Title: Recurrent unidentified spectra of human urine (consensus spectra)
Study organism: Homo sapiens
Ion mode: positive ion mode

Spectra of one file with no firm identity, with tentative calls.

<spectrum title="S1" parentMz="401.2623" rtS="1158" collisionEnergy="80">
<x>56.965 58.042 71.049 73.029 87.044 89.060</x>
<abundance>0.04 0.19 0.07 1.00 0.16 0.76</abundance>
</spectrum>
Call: Low-mass fragments fit 89.060 C4H9O2+, 87.044 C4H7O2+, 73.029 C3H5O2+, 71.049 C4H7O+.

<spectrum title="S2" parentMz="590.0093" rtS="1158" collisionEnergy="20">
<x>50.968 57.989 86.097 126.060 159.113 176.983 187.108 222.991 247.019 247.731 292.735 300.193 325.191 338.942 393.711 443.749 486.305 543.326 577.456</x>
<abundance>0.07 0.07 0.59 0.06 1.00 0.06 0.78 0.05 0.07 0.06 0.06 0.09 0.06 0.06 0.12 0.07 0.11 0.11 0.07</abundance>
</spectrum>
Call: Low-mass fragments fit 159.113 C7H15N2O2+, 86.097 C5H12N+.

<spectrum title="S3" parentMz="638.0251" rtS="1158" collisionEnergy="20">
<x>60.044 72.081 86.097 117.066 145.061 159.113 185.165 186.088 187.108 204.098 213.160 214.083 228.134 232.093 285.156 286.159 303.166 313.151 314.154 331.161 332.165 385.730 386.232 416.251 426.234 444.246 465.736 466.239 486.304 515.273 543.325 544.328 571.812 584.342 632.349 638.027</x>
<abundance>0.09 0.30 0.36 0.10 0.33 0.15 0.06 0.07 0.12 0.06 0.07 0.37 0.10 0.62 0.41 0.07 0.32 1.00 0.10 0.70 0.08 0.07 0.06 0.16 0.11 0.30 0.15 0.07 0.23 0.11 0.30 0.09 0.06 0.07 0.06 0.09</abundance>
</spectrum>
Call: Low-mass fragments fit 159.113 C7H15N2O2+, 145.061 C5H9N2O3+, 117.066 C4H9N2O2+, 86.097 C5H12N+, 72.081 C4H10N+, 60.044 C2H6NO+.

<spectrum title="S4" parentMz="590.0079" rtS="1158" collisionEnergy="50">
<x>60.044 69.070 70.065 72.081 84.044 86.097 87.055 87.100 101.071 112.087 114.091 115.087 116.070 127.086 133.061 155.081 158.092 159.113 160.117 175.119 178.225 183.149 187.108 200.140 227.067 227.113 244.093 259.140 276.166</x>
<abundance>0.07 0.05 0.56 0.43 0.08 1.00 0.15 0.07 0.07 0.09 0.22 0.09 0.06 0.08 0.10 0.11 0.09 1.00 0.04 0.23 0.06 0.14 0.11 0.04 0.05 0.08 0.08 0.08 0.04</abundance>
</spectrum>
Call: Low-mass fragments fit 159.113 C7H15N2O2+, 158.092 C6H12N3O2+, 155.081 C7H11N2O2+, 127.086 C6H11N2O+, 116.070 C5H10NO2+, 115.087 C5H11N2O+, 114.091 C6H12NO+, 112.087 C5H10N3+, 101.071 C4H9N2O+, 87.055 C3H7N2O+, 86.097 C5H12N+, 84.044 C4H6NO+, 72.081 C4H10N+, 70.065 C4H8N+, 60.044 C2H6NO+.

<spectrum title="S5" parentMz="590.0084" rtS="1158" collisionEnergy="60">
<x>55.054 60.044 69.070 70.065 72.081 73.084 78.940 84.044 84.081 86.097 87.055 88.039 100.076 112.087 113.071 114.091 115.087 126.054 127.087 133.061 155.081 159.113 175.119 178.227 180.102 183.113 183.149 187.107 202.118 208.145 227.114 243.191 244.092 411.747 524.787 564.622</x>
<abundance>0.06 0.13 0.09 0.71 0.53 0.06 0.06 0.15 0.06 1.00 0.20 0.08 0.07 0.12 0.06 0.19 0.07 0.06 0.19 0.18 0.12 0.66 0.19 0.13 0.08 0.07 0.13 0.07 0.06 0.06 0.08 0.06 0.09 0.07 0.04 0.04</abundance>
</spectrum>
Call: Low-mass fragments fit 159.113 C7H15N2O2+, 127.087 C6H11N2O+, 115.087 C5H11N2O+, 114.091 C6H12NO+, 113.071 C5H9N2O+, 112.087 C5H10N3+, 100.076 C5H10NO+, 88.039 C3H6NO2+, 87.055 C3H7N2O+, 86.097 C5H12N+, 84.081 C5H10N+, 84.044 C4H6NO+, 72.081 C4H10N+, 70.065 C4H8N+, 69.070 C5H9+, 60.044 C2H6NO+, 55.054 C4H7+.

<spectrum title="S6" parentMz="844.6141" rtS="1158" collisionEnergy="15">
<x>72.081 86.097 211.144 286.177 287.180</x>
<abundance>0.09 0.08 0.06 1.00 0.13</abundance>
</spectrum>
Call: Low-mass fragments fit 86.097 C5H12N+, 72.081 C4H10N+.

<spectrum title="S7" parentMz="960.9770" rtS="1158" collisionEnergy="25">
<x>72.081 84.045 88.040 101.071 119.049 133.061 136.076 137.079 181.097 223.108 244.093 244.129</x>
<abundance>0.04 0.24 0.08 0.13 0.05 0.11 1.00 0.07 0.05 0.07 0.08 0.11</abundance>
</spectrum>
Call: Low-mass fragments fit 136.076 C8H10NO+, 101.071 C4H9N2O+, 88.040 C3H6NO2+, 84.045 C4H6NO+.

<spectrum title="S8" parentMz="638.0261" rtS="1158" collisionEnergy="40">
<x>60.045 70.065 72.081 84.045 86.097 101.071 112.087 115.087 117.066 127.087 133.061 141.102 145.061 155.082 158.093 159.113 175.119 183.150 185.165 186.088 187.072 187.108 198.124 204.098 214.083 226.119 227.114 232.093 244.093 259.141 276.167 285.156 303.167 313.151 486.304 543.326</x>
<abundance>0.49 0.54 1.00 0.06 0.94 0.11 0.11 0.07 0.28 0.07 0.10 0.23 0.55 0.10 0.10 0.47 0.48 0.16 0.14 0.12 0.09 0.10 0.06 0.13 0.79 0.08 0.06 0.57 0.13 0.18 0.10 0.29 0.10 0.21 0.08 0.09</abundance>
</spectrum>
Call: Low-mass fragments fit 159.113 C7H15N2O2+, 158.093 C6H12N3O2+, 155.082 C7H11N2O2+, 145.061 C5H9N2O3+, 141.102 C7H13N2O+, 127.087 C6H11N2O+, 117.066 C4H9N2O2+, 115.087 C5H11N2O+, 112.087 C5H10N3+, 101.071 C4H9N2O+, 86.097 C5H12N+, 84.045 C4H6NO+, 72.081 C4H10N+, 70.065 C4H8N+, 60.045 C2H6NO+.
